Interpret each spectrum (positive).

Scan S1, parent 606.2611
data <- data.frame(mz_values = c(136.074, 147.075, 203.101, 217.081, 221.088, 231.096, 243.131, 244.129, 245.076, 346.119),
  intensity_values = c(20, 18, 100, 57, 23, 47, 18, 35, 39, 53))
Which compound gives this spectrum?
C24H40N5O13+; most likely C24H39N5O13 as [M+H]+. No structure assigned. A better scan would help confirm this. Confidence 0.91. RT 3.0 min.
Peaks:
  136.074 C8H10NO+
  147.075 C5H11N2O3+
  203.101 C8H15N2O4+
  217.081 C8H13N2O5+
  231.096 C9H15N2O5+
  243.131 C11H19N2O4+
  245.076 C9H13N2O6+

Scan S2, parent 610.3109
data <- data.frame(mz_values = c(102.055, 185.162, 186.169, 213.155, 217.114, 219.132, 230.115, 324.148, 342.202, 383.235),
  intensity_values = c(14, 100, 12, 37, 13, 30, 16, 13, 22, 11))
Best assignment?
Low-mass fragments fit 102.055 C4H8NO2+. No confident formula. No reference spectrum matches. RT 3.6 min.

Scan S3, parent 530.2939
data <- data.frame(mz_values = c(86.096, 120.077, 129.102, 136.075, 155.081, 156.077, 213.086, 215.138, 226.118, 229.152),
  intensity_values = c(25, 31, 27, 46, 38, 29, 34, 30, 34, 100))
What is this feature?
Low-mass fragments fit 129.102 C6H13N2O+, 86.096 C5H12N+. No confident formula. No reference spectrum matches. RT 3.7 min.

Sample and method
Source: Mus musculus
Instrument: maXis
Preparation in this study: Fecal cultures exposed to bile acid conjugates, extracted, and analysed by LC-MS/MS on a Bruker maXis qTOF.
This injection: method: LC-MS maXis; material: fecal culture; treatment: Leu-conjugated bile acid; dose: 50 uM
Dataset: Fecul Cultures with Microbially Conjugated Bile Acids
